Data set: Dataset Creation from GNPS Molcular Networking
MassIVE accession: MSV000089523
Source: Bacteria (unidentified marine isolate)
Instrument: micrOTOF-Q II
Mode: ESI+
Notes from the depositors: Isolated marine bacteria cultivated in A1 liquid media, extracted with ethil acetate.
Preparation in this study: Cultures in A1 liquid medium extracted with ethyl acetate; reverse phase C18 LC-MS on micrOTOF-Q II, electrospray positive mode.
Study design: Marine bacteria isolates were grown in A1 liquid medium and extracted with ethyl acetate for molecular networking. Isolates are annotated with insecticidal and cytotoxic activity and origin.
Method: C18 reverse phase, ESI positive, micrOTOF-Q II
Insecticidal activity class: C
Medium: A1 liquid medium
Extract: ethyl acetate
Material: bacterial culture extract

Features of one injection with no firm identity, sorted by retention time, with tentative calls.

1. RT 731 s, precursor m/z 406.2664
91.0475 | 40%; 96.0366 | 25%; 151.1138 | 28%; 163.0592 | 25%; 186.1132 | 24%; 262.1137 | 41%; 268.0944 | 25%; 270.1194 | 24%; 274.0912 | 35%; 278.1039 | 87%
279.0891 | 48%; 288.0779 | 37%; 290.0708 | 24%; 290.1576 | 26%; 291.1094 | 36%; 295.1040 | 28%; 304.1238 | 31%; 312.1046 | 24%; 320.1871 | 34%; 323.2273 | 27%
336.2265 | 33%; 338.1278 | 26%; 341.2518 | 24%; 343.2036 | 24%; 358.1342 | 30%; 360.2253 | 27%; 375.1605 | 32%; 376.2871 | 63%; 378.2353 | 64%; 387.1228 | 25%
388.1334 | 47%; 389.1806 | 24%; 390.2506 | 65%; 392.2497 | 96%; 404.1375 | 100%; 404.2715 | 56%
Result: Mass differences fit C2H4 to 378.2353, C2H6O to 360.2253. No formula scored well. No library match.

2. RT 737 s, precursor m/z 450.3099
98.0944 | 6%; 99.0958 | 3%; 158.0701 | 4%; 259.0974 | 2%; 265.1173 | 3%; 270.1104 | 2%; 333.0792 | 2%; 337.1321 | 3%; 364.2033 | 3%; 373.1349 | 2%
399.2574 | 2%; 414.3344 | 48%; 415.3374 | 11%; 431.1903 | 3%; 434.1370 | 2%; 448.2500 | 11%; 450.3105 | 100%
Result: Mass differences fit HCl to 414.3344. By mass alone: 98.0944 C6H12N+. No formula scored well. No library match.

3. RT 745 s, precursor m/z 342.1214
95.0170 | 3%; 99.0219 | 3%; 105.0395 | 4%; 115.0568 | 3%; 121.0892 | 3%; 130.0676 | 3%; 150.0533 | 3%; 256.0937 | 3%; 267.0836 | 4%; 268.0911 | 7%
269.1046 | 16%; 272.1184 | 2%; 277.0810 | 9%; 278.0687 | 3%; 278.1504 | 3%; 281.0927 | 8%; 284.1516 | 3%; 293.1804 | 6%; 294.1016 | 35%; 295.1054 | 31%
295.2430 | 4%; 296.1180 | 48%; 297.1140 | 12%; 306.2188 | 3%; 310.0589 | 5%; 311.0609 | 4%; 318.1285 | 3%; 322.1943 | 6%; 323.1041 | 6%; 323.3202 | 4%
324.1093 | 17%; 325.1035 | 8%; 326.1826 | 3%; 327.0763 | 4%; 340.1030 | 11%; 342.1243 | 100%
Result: Mass differences fit H2O to 324.1093. Ranked ion formulas (unconfirmed): C14H21N3O5P+ 0.08. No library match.

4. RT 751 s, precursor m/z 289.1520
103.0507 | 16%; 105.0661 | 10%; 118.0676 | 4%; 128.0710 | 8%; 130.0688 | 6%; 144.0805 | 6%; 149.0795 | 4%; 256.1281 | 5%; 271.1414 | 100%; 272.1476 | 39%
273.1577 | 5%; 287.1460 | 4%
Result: Mass differences fit H2O to 271.1414. Ranked ion formulas (unconfirmed): C9H26N2O6P+ 0.18. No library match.

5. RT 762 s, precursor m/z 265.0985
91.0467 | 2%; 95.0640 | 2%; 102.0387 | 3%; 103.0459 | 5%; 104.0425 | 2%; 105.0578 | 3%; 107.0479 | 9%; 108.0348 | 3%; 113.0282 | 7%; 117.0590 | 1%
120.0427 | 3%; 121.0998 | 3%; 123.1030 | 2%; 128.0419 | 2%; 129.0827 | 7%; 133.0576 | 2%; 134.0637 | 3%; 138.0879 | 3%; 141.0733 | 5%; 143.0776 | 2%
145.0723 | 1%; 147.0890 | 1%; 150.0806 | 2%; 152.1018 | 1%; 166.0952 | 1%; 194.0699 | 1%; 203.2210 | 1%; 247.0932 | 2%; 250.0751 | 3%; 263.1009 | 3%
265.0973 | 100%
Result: Mass differences fit C5H8O4 to 133.0576, C6H10O5 to 103.0459. No formula scored well. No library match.

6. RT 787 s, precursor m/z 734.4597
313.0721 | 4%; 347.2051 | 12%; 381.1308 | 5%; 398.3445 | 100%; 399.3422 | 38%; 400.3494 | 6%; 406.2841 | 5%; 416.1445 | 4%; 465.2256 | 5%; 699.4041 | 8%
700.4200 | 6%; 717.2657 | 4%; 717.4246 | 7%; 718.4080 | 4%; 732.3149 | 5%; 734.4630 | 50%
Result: Ranked ion formulas (unconfirmed): C44H64NO8+ 0.09. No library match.

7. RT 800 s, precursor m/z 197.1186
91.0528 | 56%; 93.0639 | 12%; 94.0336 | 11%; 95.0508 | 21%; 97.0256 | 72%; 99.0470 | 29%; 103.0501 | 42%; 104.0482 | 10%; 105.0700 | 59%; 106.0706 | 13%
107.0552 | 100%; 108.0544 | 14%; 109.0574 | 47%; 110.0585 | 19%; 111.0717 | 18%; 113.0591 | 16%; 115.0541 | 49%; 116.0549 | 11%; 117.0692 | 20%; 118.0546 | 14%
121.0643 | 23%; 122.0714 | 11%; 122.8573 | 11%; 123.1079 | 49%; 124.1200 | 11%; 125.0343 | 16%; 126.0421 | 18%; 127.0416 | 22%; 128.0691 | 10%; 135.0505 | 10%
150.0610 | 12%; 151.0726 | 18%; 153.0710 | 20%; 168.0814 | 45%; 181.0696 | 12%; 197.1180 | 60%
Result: Ion formula probably C11H17O3+. This scan alone may not settle the call. Much of the strong signal is not assigned to this ion.

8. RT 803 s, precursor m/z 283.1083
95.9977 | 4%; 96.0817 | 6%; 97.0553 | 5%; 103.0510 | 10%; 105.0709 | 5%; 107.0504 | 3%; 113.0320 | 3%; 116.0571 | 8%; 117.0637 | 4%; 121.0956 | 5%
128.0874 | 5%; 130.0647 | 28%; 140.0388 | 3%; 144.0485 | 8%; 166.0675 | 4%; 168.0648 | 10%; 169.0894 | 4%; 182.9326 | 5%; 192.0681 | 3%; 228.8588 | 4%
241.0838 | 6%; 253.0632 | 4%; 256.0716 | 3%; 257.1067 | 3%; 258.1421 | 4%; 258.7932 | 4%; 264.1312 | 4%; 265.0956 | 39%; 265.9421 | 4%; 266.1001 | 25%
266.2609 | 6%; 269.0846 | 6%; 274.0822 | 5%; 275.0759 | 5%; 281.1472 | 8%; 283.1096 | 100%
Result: Ion formula probably C16H15N2O3+.
Peak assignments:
  96.0817 C6H10N+
  103.0510 C3H7N2O2+
  105.0709 C8H9+
  107.0504 C7H7O+
  117.0637 C4H9N2O2+
  130.0647 C9H8N+
  168.0648 C8H10NO3+
  241.0838 C15H13O3+ (loss of CH2N2)
  265.0956 C16H13N2O2+ (loss of H2O)
  283.1096 precursor

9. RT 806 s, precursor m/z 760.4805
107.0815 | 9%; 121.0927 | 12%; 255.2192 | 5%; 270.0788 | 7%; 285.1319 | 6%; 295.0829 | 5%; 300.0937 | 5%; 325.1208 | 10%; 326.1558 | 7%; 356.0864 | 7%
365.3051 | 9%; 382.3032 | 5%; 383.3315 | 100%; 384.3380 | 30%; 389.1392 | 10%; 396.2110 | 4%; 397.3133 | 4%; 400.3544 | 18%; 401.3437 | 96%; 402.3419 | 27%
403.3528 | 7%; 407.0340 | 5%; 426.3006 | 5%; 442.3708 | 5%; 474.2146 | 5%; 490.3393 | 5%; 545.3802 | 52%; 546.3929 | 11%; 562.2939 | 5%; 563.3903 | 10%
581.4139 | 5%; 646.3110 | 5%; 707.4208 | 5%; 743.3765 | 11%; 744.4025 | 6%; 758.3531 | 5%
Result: Ion formula probably C39H70NO13+.
Peak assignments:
  270.0788 C8H16NO9+
  285.1319 C14H21O6+
  300.0937 C9H18NO10+
  325.1208 C23H17O2+
  365.3051 C23H41O3+
  383.3315 C27H43O+
  400.3544 C27H46NO+
  401.3437 C27H45O2+
  403.3528 C27H47O2+
  426.3006 C20H44NO8+
  442.3708 C29H48NO2+
  474.2146 C18H36NO13+
  490.3393 C25H48NO8+
  546.3929 C29H56NO8+
  563.3903 C33H55O7+
  581.4139 C37H57O5+
Ranked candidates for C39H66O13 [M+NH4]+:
  CC(C)=CCCC(O)C1CCC2(C)C1CCC1C3(CO)CCC(OC4OC(CO)C(O)C(O)C4OC4OC(CO)C(O)C(O)C4O)CC3CCC12C: 4%
  CC(C)CCCC(C)C1C(OC2OC(CO)C(O)C(O)C2O)CC2C3CC=C4CC(OC5OC(CO)C(O)C(O)C5O)CCC4(C)C3CC(O)C21C: 4%
  CC(C)CCC(O)C(C)C1C(OC2OC(CO)C(O)C(O)C2O)CC2C3CC=C4CC(OC5OC(CO)C(O)C(O)C5O)CCC4(C)C3CCC21C: 3%
  other: 89%

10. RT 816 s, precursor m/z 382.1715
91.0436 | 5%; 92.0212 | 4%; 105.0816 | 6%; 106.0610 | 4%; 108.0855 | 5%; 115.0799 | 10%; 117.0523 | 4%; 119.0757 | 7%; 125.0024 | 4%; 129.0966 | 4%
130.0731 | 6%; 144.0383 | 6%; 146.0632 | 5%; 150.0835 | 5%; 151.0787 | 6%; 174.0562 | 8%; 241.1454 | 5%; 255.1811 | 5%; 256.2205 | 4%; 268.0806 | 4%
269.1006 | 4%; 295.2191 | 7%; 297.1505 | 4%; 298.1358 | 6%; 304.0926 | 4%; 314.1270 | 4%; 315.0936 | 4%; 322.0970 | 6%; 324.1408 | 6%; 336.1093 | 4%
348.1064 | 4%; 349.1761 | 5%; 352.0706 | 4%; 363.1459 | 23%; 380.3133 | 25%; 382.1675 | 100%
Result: By mass alone: 117.0523 C5H9O3+. No formula scored well. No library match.

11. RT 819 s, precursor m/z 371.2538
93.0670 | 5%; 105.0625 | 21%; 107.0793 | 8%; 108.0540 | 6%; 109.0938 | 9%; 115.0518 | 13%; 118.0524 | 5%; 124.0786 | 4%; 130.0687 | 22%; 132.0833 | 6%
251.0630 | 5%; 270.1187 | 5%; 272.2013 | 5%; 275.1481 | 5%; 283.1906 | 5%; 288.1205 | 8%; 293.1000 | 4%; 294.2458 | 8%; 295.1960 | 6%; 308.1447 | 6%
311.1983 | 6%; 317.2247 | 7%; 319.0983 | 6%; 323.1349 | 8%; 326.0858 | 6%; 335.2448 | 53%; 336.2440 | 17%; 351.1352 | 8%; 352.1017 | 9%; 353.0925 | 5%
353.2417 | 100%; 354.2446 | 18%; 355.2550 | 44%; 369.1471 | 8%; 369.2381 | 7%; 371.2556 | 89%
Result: The ion is C24H35O3+. This scan alone may not settle the call.

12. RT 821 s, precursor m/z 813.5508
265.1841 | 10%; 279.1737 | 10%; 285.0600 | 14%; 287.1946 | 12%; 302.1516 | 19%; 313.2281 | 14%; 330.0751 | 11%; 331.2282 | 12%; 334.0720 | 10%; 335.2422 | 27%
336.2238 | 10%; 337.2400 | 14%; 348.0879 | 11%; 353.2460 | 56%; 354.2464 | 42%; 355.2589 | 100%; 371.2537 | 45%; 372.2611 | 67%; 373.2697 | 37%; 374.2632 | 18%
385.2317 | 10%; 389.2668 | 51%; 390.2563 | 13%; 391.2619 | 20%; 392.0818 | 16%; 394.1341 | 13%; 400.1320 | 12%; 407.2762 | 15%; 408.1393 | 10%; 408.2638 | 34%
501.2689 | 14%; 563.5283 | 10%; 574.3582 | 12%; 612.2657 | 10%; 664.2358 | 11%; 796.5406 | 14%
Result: Ion formula probably C48H77O10+. Another ion of the same compound would help confirm this.
Peak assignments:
  279.1737 C20H23O+
  285.0600 C12H13O8+
  331.2282 C21H31O3+
  335.2422 C17H35O6+
  353.2460 C24H33O2+
  355.2589 C24H35O2+
  371.2537 C24H35O3+
  373.2697 C24H37O3+
  385.2317 C24H33O4+
  389.2668 C24H37O4+
  391.2619 C27H35O2+
  501.2689 C25H41O10+

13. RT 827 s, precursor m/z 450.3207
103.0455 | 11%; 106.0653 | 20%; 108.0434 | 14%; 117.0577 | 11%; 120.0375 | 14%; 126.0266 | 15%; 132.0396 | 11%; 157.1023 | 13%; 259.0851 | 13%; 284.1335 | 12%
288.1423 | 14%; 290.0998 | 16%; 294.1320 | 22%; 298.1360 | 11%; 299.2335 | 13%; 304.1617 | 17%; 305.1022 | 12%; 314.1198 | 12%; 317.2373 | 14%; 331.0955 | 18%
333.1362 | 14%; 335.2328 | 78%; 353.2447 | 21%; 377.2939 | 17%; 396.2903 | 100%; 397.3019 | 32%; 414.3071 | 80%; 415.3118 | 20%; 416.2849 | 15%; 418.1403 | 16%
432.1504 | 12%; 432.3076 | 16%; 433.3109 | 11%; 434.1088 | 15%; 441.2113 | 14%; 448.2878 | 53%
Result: The ion is C26H44NO5+.

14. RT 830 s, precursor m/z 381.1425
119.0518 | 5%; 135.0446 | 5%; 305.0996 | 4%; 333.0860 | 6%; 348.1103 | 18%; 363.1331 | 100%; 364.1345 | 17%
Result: Mass differences fit H2O to 363.1331. Ranked ion formulas (unconfirmed): C19H20F3N2O3+ 0.46; C19H22N2NaO5+ 0.22. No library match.

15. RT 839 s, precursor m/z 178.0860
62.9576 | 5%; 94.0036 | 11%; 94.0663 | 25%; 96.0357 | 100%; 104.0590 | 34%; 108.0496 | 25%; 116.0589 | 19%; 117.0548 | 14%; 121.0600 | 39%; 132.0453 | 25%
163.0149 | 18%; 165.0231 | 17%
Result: Ion formula probably C10H12NO2+. Another ion of the same compound would help confirm this. Much of the strong signal is not assigned to this ion.

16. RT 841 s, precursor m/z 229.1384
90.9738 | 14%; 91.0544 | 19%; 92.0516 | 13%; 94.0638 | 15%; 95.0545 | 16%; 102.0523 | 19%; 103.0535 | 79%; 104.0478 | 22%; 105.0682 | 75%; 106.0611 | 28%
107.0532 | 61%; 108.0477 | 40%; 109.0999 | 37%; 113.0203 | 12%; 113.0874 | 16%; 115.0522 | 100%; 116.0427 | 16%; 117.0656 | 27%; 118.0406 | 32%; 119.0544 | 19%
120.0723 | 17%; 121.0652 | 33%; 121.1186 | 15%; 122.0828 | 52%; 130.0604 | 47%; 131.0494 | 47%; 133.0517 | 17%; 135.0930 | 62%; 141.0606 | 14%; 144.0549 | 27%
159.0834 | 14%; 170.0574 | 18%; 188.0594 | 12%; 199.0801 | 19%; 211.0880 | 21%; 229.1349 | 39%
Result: Ranked ion formulas (unconfirmed): C11H21N2OS+ 0.13. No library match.
